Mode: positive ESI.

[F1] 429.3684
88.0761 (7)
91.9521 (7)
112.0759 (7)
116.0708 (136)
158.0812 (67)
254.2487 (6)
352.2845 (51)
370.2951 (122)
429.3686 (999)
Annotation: Tentative composition C24H49N2O4+. Observed at 316 s.
Fragment ions: m/z 429.3686 C24H49N2O4+ precursor; m/z 370.2951 C21H40NO4+ (C3H9N lost); m/z 352.2845 C21H38NO3+ (C3H11NO lost); m/z 254.2487 C16H32NO+ (C8H17NO3 lost); m/z 158.0812 C7H12NO3+; m/z 116.0708 C5H10NO2+; m/z 112.0759 C6H10NO+; m/z 88.0761 C4H10NO+

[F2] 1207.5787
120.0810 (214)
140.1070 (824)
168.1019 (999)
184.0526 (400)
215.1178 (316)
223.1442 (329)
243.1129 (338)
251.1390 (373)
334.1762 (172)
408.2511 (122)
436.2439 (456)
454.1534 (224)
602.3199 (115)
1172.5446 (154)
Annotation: Precursor loses H2O + NH3 to 1172.5446. By mass alone: 120.0810 C8H10N+. Possible markers: 120.0810 (phenylalanine immonium). No formula scored well. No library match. Observed at 319 s.

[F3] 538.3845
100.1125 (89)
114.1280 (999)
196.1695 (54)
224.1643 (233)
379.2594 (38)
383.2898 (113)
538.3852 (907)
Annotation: Tentative composition C29H52N3O6+. Observed at 320 s.
Fragment ions: m/z 538.3852 C29H52N3O6+ precursor; m/z 383.2898 C21H39N2O4+ (C8H13NO2 lost); m/z 224.1643 C13H22NO2+; m/z 196.1695 C12H22NO+; m/z 114.1280 C7H16N+; m/z 100.1125 C6H14N+

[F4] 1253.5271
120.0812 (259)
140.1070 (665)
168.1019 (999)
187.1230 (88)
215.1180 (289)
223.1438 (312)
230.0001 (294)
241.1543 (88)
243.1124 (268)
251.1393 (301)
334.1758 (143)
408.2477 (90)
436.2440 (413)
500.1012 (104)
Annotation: By mass alone: 120.0812 C8H10N+. Possible markers: 120.0812 (phenylalanine immonium). No formula scored well. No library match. Observed at 322 s.

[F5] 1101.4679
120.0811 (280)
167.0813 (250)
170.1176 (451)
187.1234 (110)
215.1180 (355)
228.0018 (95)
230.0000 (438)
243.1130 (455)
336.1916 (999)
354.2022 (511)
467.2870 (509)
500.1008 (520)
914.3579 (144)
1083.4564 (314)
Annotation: Precursor loses H2O to 1083.4564. By mass alone: 120.0811 C8H10N+. Possible markers: 120.0811 (phenylalanine immonium). No formula scored well. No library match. Observed at 322 s.

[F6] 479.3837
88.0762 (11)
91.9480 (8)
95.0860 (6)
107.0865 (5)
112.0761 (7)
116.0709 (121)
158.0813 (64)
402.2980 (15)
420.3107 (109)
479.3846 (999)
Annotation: Tentative composition C28H51N2O4+. Observed at 324 s.
Fragment ions: m/z 479.3846 C28H51N2O4+ precursor; m/z 420.3107 C25H42NO4+ (C3H9N lost); m/z 158.0813 C7H12NO3+; m/z 116.0709 C5H10NO2+; m/z 112.0761 C6H10NO+; m/z 107.0865 C8H11+; m/z 95.0860 C7H11+; m/z 88.0762 C4H10NO+

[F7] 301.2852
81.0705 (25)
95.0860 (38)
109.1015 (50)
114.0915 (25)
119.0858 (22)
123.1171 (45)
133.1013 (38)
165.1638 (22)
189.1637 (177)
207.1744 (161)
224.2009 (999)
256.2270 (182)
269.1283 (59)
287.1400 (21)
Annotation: Precursor loses C2H7N to 256.2270. Tentative formulas, best first: C17H37N2O2+ (72% of fragment height). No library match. Observed at 335 s.

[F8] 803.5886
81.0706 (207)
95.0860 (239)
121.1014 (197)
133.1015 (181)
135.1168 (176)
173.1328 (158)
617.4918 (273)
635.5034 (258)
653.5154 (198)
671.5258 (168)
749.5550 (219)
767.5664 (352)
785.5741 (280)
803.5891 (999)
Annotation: By mass alone: 173.1328 C13H17+, 135.1168 C10H15+, 133.1015 C10H13+, 121.1014 C9H13+, 95.0860 C7H11+, 81.0706 C6H9+. No formula scored well. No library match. Observed at 335 s.

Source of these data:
Organism or sample type: Rivularia
Mass spectrometer: Q Exactive
This injection: method: metabolomics LC-MS/MS, positive mode, Q Exactive
Project: Native Metabolomics Protease Inhibitor Screening of Cyanobacteria Extracts
Keywords: Functional Metabolomics, Native Metabolomics, LC-MS/MS, Protease Inhibitor
Repository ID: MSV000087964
